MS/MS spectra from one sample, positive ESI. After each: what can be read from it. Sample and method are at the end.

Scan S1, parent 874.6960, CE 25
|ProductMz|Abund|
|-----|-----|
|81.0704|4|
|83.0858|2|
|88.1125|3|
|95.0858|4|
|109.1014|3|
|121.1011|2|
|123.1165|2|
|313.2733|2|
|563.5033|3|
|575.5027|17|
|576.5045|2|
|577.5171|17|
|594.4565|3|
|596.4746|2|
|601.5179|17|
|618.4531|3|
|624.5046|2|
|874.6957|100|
Best ion formula, uncertain: C55H94NaO6+. Eluted at 942 s.

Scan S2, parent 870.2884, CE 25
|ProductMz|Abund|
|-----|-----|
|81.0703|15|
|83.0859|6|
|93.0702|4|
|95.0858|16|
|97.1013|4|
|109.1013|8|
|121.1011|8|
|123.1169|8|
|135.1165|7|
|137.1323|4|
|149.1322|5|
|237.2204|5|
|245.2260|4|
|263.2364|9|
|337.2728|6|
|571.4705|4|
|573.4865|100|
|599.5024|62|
Low-mass fragments fit 135.1165 C10H15+, 123.1169 C9H15+, 121.1011 C9H13+, 109.1013 C8H13+, 95.0858 C7H11+, 83.0859 C6H11+, 81.0703 C6H9+. The spectrum may be mixed. Eluted at 951 s.

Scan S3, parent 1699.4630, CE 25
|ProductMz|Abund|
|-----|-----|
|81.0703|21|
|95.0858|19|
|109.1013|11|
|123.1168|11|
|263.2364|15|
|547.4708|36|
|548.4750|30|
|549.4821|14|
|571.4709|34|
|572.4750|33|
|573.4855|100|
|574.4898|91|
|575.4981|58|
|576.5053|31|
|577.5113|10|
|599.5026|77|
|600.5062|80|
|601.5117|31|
Best ion formula, uncertain: C108H196NO12+. Another ion of the same compound would help confirm this. Some main peaks are unassigned, so the spectrum may be mixed. Eluted at 951 s.

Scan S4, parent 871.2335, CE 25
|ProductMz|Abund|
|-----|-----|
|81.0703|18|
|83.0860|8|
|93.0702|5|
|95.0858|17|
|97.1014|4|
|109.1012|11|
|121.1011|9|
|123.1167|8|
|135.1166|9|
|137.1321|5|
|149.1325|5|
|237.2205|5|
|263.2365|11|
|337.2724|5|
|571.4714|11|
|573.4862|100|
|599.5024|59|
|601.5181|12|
Low-mass fragments fit 137.1321 C10H17+, 135.1166 C10H15+, 123.1167 C9H15+, 121.1011 C9H13+, 109.1012 C8H13+, 95.0858 C7H11+, 83.0860 C6H11+, 81.0703 C6H9+. The spectrum may be mixed. Eluted at 952 s.

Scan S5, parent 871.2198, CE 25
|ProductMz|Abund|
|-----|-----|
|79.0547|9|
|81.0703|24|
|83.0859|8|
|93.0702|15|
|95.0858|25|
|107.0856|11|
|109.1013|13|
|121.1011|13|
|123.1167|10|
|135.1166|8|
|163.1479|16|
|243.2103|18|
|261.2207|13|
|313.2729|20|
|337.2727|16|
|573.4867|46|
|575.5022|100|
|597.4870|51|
Low-mass fragments fit 163.1479 C12H19+, 135.1166 C10H15+, 123.1167 C9H15+, 121.1011 C9H13+, 109.1013 C8H13+, 107.0856 C8H11+, 95.0858 C7H11+, 93.0702 C7H9+, 83.0859 C6H11+, 81.0703 C6H9+, 79.0547 C6H7+. The spectrum may be mixed. Eluted at 959 s.

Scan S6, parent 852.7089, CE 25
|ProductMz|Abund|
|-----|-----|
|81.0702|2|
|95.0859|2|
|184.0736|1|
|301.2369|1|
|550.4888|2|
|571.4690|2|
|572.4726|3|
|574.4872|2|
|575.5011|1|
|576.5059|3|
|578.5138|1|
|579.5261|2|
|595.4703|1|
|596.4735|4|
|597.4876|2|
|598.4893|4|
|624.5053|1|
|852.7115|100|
Low-mass fragments fit 95.0859 C7H11+, 81.0702 C6H9+. Eluted at 973 s.

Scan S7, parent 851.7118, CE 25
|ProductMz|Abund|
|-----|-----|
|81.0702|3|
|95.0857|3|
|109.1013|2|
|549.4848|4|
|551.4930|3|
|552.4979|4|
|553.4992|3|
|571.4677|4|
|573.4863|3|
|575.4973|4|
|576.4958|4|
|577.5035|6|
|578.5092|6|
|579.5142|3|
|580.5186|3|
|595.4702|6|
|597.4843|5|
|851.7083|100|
C53H96NaO6+; most likely C53H96O6 as [M+Na]+. No structure assigned. Likely class: Glycerolipids. Eluted at 973 s.
Peaks:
81.0702 = C6H9+
95.0857 = C7H11+
109.1013 = C8H13+
549.4848 = C33H66NaO4+
580.5186 = C38H69NaO2+•
595.4702 = C37H64NaO4+
597.4843 = C37H66NaO4+
851.7083 = C53H96NaO6+ precursor

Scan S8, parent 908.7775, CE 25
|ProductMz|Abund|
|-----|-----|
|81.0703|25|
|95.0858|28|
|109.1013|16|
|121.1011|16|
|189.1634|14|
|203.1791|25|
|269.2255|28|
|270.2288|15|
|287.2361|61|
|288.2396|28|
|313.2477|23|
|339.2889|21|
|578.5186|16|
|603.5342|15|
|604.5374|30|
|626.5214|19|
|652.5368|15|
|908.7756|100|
Best ion formula, uncertain: C59H103O6+. What was isolated is the M+1 isotope of that ion. Eluted at 990 s.

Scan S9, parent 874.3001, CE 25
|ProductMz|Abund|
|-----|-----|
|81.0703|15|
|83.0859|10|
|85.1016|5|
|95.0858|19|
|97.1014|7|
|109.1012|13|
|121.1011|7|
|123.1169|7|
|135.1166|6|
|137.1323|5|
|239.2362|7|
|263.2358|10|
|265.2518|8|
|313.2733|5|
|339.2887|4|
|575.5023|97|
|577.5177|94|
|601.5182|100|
Low-mass fragments fit 135.1166 C10H15+, 123.1169 C9H15+, 121.1011 C9H13+, 109.1012 C8H13+, 97.1014 C7H13+, 95.0858 C7H11+, 83.0859 C6H11+, 81.0703 C6H9+. The spectrum may be mixed. Eluted at 1000 s.

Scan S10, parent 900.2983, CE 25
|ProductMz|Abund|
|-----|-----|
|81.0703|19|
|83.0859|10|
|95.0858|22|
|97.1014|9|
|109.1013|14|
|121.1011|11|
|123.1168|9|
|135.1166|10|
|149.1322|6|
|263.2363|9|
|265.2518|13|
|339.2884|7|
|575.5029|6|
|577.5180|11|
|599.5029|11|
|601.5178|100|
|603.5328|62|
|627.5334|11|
Low-mass fragments fit 149.1322 C11H17+, 135.1166 C10H15+, 123.1168 C9H15+, 121.1011 C9H13+, 109.1013 C8H13+, 97.1014 C7H13+, 95.0858 C7H11+, 83.0859 C6H11+, 81.0703 C6H9+. The spectrum may be mixed. Eluted at 1001 s.

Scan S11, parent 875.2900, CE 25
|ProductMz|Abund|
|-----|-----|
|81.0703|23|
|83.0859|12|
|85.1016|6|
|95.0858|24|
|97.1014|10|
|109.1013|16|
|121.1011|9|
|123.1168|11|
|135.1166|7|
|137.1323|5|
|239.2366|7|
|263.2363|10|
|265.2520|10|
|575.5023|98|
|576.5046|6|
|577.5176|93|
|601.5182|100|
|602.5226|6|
Low-mass fragments fit 137.1323 C10H17+, 135.1166 C10H15+, 123.1168 C9H15+, 121.1011 C9H13+, 109.1013 C8H13+, 97.1014 C7H13+, 95.0858 C7H11+, 85.1016 C6H13+, 83.0859 C6H11+, 81.0703 C6H9+. The spectrum may be mixed. Eluted at 1001 s.

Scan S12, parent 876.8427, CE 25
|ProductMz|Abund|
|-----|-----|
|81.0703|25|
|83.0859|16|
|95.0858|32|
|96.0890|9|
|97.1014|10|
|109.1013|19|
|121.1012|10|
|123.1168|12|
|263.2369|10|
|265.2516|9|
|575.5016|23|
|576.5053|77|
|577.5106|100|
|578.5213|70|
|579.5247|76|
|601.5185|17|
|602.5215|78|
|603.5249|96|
Low-mass fragments fit 123.1168 C9H15+, 121.1012 C9H13+, 109.1013 C8H13+, 97.1014 C7H13+, 95.0858 C7H11+, 83.0859 C6H11+, 81.0703 C6H9+. The spectrum may be mixed. Eluted at 1002 s.

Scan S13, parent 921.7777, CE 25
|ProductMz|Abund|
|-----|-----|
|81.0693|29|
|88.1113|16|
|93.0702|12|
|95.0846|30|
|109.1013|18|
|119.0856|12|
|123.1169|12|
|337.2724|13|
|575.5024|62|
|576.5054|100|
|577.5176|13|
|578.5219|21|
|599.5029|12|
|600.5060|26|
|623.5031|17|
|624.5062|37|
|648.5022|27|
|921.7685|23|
Low-mass fragments fit 123.1169 C9H15+, 119.0856 C9H11+, 109.1013 C8H13+, 93.0702 C7H9+. Eluted at 1008 s.

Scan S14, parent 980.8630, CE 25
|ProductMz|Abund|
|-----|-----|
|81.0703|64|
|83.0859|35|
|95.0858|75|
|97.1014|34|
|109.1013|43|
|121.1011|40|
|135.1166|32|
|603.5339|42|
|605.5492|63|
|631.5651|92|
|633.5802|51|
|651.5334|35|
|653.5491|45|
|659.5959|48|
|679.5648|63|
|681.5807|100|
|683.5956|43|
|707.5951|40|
Best ion formula, uncertain: C61H115NNaO6+. Another ion of the same compound would help confirm this. Eluted at 1023 s.
Peaks:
81.0703 = C6H9+
83.0859 = C6H11+
95.0858 = C7H11+
97.1014 = C7H13+
109.1013 = C8H13+
121.1011 = C9H13+
135.1166 = C10H15+
651.5334 = C41H72NaO4+
653.5491 = C41H74NaO4+
679.5648 = C43H76NaO4+
681.5807 = C43H78NaO4+
707.5951 = C45H80NaO4+

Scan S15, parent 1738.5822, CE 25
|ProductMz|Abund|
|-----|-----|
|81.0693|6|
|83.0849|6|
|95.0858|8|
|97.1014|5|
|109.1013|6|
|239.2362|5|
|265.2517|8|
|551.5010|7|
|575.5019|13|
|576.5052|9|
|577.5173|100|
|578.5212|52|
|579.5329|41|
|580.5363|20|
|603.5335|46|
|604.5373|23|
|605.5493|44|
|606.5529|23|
Best ion formula, uncertain: C114H209O10+. Another ion of the same compound would help confirm this. Some main peaks are unassigned, so the spectrum may be mixed. Eluted at 1028 s.

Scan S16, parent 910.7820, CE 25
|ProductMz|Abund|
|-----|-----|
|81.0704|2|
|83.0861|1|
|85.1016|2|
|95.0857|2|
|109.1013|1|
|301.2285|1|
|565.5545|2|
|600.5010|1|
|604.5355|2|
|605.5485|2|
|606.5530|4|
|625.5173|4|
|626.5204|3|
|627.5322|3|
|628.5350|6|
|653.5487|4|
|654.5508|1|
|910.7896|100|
Best ion formula, uncertain: C58H104NO6+. Eluted at 1029 s.

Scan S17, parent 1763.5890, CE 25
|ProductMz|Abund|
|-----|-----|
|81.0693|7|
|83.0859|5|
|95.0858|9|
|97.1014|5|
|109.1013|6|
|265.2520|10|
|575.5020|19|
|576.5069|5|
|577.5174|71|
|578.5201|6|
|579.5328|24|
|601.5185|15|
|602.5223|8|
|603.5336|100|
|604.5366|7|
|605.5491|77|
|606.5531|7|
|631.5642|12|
Ion formula C112H212NO12+; adduct and structure open. Another ion of the same compound would help confirm this. Some main peaks are unassigned, so the spectrum may be mixed. Eluted at 1029 s.

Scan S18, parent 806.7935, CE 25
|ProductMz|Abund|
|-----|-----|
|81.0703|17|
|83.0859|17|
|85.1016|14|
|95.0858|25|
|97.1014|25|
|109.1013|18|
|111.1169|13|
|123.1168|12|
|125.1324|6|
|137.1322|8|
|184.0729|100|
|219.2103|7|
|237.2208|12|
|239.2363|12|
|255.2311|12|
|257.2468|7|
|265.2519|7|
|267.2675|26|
Low-mass fragments fit 137.1322 C10H17+, 125.1324 C9H17+, 123.1168 C9H15+, 111.1169 C8H15+, 109.1013 C8H13+, 97.1014 C7H13+, 95.0858 C7H11+, 85.1016 C6H13+, 83.0859 C6H11+, 81.0703 C6H9+. Eluted at 1030 s.

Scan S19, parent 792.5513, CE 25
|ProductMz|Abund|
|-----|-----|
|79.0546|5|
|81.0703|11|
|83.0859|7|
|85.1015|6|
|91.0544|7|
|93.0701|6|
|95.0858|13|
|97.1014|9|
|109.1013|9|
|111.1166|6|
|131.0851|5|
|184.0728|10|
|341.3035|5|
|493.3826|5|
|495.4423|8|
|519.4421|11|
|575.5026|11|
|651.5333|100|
Ion formula C45H79NO8P+; adduct and structure open. Eluted at 1035 s.

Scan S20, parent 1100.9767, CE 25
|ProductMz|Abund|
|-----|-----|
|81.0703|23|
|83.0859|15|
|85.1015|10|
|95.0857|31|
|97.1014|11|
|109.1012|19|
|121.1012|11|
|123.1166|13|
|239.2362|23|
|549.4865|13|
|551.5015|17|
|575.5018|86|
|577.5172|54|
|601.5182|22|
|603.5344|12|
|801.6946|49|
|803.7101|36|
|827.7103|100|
Low-mass fragments fit 123.1166 C9H15+, 121.1012 C9H13+, 109.1012 C8H13+, 97.1014 C7H13+, 95.0857 C7H11+, 85.1015 C6H13+, 83.0859 C6H11+, 81.0703 C6H9+. Eluted at 1035 s.

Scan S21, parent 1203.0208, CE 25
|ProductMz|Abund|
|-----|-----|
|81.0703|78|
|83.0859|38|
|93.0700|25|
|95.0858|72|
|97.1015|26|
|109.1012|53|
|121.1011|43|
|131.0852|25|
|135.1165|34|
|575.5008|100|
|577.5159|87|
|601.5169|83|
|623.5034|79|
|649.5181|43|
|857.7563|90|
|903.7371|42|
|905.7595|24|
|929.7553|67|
Best ion formula, uncertain: C75H137NNaO8+. Another ion of the same compound would help confirm this. Eluted at 1036 s.
Peaks:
81.0703 = C6H9+
83.0859 = C6H11+
93.0700 = C7H9+
95.0858 = C7H11+
97.1015 = C7H13+
109.1012 = C8H13+
121.1011 = C9H13+
131.0852 = C10H11+
135.1165 = C10H15+
857.7563 = C53H102NaO6+
929.7553 = C59H102NaO6+

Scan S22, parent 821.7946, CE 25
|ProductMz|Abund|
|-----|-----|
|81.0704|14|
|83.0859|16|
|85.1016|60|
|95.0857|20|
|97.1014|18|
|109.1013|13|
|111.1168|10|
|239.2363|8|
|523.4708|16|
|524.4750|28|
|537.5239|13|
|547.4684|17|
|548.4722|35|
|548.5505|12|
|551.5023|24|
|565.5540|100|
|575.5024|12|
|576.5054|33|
Best ion formula, uncertain: C53H105O5+. Eluted at 1053 s.
Peaks:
81.0704 = C6H9+
83.0859 = C6H11+
85.1016 = C6H13+
95.0857 = C7H11+
97.1014 = C7H13+
109.1013 = C8H13+
111.1168 = C8H15+
239.2363 = C16H31O+
523.4708 = C33H63O4+
537.5239 = C35H69O3+
551.5023 = C35H67O4+
565.5540 = C37H73O3+

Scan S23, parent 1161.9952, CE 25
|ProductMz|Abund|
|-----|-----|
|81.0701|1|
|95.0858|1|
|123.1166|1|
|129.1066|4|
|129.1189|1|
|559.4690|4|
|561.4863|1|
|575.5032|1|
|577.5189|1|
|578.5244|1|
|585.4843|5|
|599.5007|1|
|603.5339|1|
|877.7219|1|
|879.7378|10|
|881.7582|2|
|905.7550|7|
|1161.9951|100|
Best ion formula, uncertain: C73H134NaO8+. Another ion of the same compound would help confirm this. Eluted at 1053 s.

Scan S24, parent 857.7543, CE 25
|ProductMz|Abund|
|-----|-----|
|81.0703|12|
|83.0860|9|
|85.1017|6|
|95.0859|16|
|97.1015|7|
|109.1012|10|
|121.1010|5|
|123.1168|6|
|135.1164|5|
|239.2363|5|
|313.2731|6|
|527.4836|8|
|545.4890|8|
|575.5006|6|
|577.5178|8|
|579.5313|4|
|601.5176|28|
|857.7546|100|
Low-mass fragments fit 135.1164 C10H15+, 123.1168 C9H15+, 121.1010 C9H13+, 109.1012 C8H13+, 97.1015 C7H13+, 95.0859 C7H11+, 85.1017 C6H13+, 83.0860 C6H11+, 81.0703 C6H9+. Eluted at 1056 s.

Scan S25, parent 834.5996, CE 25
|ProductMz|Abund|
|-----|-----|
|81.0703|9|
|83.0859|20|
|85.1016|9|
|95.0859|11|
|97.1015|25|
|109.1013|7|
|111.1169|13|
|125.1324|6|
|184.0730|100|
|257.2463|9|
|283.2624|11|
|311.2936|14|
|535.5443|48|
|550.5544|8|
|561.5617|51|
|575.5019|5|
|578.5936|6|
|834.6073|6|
C48H85NO8P+; most likely C48H84NO8P as [M+H]+. No structure assigned. Likely class: Glycerophospholipids. The spectrum may be mixed. Eluted at 1060 s.
Peaks:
81.0703 = C6H9+
83.0859 = C6H11+
85.1016 = C6H13+
95.0859 = C7H11+
97.1015 = C7H13+
109.1013 = C8H13+
111.1169 = C8H15+
125.1324 = C9H17+
184.0730 = C5H15NO4P+
535.5443 = C36H71O2+
550.5544 = C36H72NO2+
561.5617 = C38H73O2+
575.5019 = C37H67O4+
834.6073 = C48H85NO8P+ precursor

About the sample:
Organism: Mus musculus
MS platform: Thermo Q Exactive Plus Orbitrap
Genotype: wild type
Method: positive mode, reversed phase C18
Treatment: 24 h fasting, no NAC
Material: liver
Title: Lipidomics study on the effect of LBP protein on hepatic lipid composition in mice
